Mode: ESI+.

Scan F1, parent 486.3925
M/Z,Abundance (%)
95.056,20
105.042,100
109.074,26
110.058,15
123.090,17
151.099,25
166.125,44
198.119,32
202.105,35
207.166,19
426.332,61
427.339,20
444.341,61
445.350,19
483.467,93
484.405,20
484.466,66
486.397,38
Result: No annotation. Elutes at 6.5 min.

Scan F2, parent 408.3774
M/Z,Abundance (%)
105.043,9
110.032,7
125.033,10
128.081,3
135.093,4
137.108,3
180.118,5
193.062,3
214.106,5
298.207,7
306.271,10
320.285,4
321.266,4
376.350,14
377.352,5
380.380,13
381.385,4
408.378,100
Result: Neutral losses: CH4O to 376.350. Low-mass fragments fit 137.108 C8H13N2+, 128.081 C5H10N3O+. Elutes at 6.5 min.

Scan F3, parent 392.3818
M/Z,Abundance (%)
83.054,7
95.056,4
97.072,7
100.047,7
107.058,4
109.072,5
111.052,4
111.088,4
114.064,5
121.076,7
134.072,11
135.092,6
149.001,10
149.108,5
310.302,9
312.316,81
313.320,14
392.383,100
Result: Low-mass fragments fit 149.108 C9H13N2+, 135.092 C8H11N2+, 121.076 C7H9N2+. Elutes at 6.6 min.

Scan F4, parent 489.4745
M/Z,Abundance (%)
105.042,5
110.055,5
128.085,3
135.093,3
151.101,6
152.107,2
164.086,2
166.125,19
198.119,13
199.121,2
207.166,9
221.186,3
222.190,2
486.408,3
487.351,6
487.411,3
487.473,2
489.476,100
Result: Unknown. Elutes at 7.0 min.

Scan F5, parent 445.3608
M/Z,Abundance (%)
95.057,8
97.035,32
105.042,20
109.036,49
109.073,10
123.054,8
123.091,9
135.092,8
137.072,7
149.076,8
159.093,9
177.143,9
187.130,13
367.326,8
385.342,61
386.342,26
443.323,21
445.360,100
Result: Low-mass fragments fit 137.072 C7H9N2O+, 135.092 C8H11N2+. Elutes at 7.1 min.

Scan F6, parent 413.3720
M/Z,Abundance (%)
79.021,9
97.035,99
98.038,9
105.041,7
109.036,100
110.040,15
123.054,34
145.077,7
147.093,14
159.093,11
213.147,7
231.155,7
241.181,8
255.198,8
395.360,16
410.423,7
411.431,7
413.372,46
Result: Neutral losses: H2O to 395.360. Low-mass fragments fit 145.077 C9H9N2+. Elutes at 7.5 min.

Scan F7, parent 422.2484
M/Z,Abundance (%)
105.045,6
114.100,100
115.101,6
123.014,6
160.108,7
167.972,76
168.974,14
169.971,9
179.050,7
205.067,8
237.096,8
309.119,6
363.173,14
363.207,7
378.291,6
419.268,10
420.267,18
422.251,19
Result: Neutral losses: C3H9N to 363.173. Low-mass fragments fit 160.108 C6H14N3O2+, 105.045 C6H5N2+. Elutes at 8.5 min.

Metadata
Organism or sample type: Moorena bouillonii
MS platform: impact HD
Run details: material: cyanobacterial biomass; shrimp association: shrimp; latitude and longitude as deposited: 13.32 N, 144.65 E; extract: dichloromethane-methanol (2:1); setting: Guam
Data set: Moorena bouillonii extracts
Repository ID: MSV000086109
